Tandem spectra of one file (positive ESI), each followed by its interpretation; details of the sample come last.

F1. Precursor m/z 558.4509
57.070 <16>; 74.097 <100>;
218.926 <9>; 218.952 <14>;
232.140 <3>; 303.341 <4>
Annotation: Tentative formulas, best first: C35H60NO4+ (score 0.64, explains 57%). Assuming C35H60NO4+: assigned ions: 74.097 C4H12N+, 57.070 C4H9+. RT = 6.2 min

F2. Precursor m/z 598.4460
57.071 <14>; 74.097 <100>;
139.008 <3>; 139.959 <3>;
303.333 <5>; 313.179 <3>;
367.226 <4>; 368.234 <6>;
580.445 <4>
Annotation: Tentative formulas, best first: C37H60NO5+ (score 0.45, explains 51%). Small ions: 74.097 C4H12N+. RT = 6.6 min

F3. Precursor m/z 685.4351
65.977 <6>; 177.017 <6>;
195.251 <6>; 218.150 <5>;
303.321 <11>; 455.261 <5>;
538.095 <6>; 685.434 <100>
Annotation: The ion is C42H63NaO4P+. Another ion of the same compound would help confirm this. RT = 7.0 min

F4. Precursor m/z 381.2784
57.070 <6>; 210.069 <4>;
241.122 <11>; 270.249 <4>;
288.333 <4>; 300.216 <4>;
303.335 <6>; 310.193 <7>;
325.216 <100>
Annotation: Tentative composition C26H37O2+. Estimated probability 0.51. RT = 6.7 min.
Structure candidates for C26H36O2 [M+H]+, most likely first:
  CC1=CCC2C(C1)c1c(O)cc(C3CC4CCC3(C)C4(C)C)cc1OC2(C)C, p=20%
  not listed, p=80%
Peak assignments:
  m/z 57.070 C4H9+
  m/z 241.122 C16H17O2+
  m/z 325.216 C22H29O2+ (loss of C4H8)

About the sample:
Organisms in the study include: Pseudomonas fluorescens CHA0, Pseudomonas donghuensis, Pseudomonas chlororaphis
Instrument: Q Exactive HF
Preparation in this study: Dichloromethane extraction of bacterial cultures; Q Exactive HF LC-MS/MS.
Sample metadata: extract: dichloromethane
Dataset: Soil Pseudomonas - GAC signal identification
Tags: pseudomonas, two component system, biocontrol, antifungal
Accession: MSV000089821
